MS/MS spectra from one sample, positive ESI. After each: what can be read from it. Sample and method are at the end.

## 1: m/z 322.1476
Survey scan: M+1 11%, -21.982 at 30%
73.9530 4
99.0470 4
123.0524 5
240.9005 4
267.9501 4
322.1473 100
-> Ion formula probably C12H21N5NaO4+. A better scan would help confirm this. Retention 10.3 min. Energy setting: 35.

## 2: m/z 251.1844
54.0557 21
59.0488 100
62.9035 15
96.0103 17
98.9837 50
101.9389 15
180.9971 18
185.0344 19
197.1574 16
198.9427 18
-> Composition C12H27O5+; not identified further. A better scan would help confirm this. Much of the strong signal is not assigned to this ion. Retention 10.2 min. Energy setting: 35.

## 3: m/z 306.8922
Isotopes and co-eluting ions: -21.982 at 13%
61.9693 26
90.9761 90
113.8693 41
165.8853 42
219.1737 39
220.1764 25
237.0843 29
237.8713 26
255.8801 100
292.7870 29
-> Likely inorganic or metal-containing ion. Confidence 0.80. Retention 10.1 min. Energy setting: 35.

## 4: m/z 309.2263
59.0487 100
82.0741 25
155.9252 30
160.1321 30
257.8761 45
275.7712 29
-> Ion formula probably C15H33O6+. A better scan would help confirm this. Much of the strong signal is not assigned to this ion. Retention 10.3 min. Energy setting: 35.

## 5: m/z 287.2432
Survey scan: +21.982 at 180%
100.0751 100 C5H10NO+ (C9H21N3O lost)
151.8952 18
168.0109 17
171.1486 55 C9H19N2O+ (C5H12N2O lost)
213.7695 14
252.9940 16
-> Ion formula probably C14H31N4O2+. Confidence 0.71. Retention 10.4 min. Energy setting: 35.
Candidates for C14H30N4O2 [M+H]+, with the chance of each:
  N1,N12-Diacetylspermine, CC(=O)NCCCNCCCCNCCCNC(C)=O 0.46
  none of these 0.54

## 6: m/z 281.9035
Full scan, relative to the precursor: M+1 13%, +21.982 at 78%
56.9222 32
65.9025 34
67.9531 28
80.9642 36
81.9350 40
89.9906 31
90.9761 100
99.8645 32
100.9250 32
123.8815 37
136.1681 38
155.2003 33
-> Likely inorganic or metal-containing ion. Confidence 0.65. Retention 10.2 min. Energy setting: 35.

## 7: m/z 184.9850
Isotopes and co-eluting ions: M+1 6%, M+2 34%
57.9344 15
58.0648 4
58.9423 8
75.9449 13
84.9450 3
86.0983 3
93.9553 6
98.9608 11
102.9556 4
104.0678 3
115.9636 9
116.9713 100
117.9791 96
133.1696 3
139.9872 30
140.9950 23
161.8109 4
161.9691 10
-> Likely inorganic or metal-containing ion. Confidence 0.80. Retention 10.3 min. Energy setting: 35.

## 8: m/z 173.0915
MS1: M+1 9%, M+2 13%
70.0647 99 C4H8N+ (C3H5NO3 lost)
79.0439 5
116.0699 100 C5H10NO2+ (C2H3NO lost)
132.0522 5
152.1490 5
173.0912 11 C7H13N2O3+ (precursor)
-> Likely Glycyl-L-proline, NCC(=O)N1CCCC1C(=O)O or a close isomer (C7H12N2O3, [M+H]+). Class: Carboxylic acids and derivatives. Confidence 0.72. Retention 10.2 min. Energy setting: 35.
Candidates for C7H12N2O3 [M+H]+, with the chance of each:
  Glycyl-L-proline, NCC(=O)N1CCCC1C(=O)O 0.72
  none of these 0.28

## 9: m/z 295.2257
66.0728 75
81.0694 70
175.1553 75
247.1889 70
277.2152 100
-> Composition C18H31O3+; not identified further. The spectrum may be mixed. Retention 10.3 min. Energy setting: 35.

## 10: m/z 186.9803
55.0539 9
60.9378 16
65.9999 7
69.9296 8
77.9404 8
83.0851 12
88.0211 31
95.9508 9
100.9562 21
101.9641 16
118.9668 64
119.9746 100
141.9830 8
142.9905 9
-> Likely inorganic or metal-containing ion. Confidence 0.80. Retention 10.2 min. Energy setting: 35.

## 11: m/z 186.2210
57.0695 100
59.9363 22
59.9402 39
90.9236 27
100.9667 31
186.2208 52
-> Composition C12H28N+; not identified further. The spectrum may be mixed. Retention 10.4 min. Energy setting: 35.

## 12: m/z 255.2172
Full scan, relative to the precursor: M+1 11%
85.0757 25 C4H9N2+ (C9H18N2O lost)
98.0477 10
98.0710 11 C4H8N3+ (C9H19NO lost)
100.0751 100 C5H10NO+ (C8H17N3 lost)
121.8687 12
124.1210 11
171.1483 46 C9H19N2O+ (C4H8N2 lost)
255.2167 34 C13H27N4O+ (precursor)
-> Ion formula probably C13H27N4O+. Confidence 0.90. Retention 10.1 min. Energy setting: 35.

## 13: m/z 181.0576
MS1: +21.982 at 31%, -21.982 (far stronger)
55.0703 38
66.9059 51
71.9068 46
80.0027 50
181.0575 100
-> Composition C6H10N2NaO3+; not identified further. Another ion of the same compound would help confirm this. Much of the strong signal is not assigned to this ion. Retention 10.2 min. Energy setting: 35.

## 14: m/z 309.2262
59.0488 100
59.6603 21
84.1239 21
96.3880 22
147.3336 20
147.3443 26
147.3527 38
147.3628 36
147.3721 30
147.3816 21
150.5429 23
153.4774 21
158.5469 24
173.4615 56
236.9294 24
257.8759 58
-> [M+H]+ of C15H32O6; best candidate, uncertain: PPG (5), CC(O)COC(C)COC(C)COC(C)COC(C)CO. Much of the strong signal is not assigned to this ion. Retention 10.4 min. Energy setting: 35.

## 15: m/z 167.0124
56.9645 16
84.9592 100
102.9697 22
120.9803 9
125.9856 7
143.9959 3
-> Likely inorganic or metal-containing ion. Confidence 0.80. The spectrum may be mixed. Retention 10.2 min. Energy setting: 35.

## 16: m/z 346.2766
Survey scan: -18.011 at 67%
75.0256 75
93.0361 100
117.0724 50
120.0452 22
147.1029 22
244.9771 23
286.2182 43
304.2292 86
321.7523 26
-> Precursor loses C3H6 to 304.2292. Ranked ion formulas (unconfirmed): C19H40NO2S+, score 0.09. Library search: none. Retention 10.1 min. Energy setting: 35.

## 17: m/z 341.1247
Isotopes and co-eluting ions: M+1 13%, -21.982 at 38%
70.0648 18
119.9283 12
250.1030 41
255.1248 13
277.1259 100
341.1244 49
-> Precursor loses C3H2O3 to 255.1248. No confident formula. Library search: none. Retention 10.2 min. Energy setting: 35.

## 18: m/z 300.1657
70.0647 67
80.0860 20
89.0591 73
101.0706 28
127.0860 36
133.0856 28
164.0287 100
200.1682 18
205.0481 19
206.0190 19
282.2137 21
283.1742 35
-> Composition C12H22N5O4+; not identified further. A better scan would help confirm this. Much of the strong signal is not assigned to this ion. The spectrum may be mixed. Retention 10.4 min. Energy setting: 35.

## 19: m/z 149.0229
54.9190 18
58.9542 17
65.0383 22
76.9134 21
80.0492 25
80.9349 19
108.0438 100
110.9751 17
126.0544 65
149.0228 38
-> Ion formula probably C8H5O3+. Much of the strong signal is not assigned to this ion. The spectrum may be mixed. Retention 10.3 min. Energy setting: 35.

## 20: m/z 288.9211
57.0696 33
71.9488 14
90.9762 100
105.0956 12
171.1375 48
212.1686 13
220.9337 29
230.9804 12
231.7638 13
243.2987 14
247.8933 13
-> No confident formula. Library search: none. Retention 10.3 min. Energy setting: 35.

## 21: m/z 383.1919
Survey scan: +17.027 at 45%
65.0095 49
81.0541 48
82.9313 45
102.0189 52 C3H4NO3+
173.0912 96 C7H13N2O3+
286.1391 100 C12H20N3O5+ (C5H7NO lost)
344.2543 55
-> C17H27N4O6+; most likely C17H26N4O6 as [M+H]+. No structure assigned. A better scan would help confirm this. Confidence 0.89. Retention 10.3 min. Energy setting: 35.
Candidates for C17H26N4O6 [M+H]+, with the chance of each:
  O=C(O)C1CCCN1C(=O)CNC(=O)C1CC(O)CN1C(=O)C1CCCN1 (in silico) 0.16
  none of these 0.84

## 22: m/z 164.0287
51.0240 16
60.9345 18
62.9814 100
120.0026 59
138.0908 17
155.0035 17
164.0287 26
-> Likely inorganic or metal-containing ion. A better scan would help confirm this. Confidence 0.78. Retention 10.3 min. Energy setting: 35.

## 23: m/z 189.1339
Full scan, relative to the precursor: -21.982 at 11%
60.0553 26
70.0647 100 C4H8N+ (C3H9N3O2 lost)
84.0803 5 C5H10N+ (C2H7N3O2 lost)
120.9643 6
130.0856 24 C6H12NO2+ (CH5N3 lost)
161.8353 3
172.1072 7 C7H14N3O2+ (NH3 lost)
189.1337 10 C7H17N4O2+ (precursor)
-> Likely Arginine methyl ester, COC(=O)C(N)CCCN=C(N)N or a close isomer (C7H16N4O2, [M+H]+). Class: Carboxylic acids and derivatives. Confidence 0.82. Retention 10.2 min. Energy setting: 35.

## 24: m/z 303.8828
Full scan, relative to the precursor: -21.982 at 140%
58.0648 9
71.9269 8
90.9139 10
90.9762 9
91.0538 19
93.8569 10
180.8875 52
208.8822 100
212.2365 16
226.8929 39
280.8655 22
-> Likely inorganic or metal-containing ion. Confidence 0.80. Retention 10.3 min. Energy setting: 35.

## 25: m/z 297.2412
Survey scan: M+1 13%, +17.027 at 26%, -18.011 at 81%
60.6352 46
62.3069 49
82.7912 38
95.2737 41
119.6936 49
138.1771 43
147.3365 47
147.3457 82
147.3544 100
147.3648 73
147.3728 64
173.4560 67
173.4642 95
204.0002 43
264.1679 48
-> Ion formula probably C18H33O3+. Much of the strong signal is not assigned to this ion. Retention 10.2 min. Energy setting: 35.

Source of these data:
Sample origin: Homo sapiens
Instrument: Obitrap ID-X Tribrid
Sample metadata: time: 2-10 days (fresh, pre-placement); decomposition stage: Fresh; method: HILIC, positive ESI, metabolomics; material: tibial bone; clinical group: deceased body donor
Dataset: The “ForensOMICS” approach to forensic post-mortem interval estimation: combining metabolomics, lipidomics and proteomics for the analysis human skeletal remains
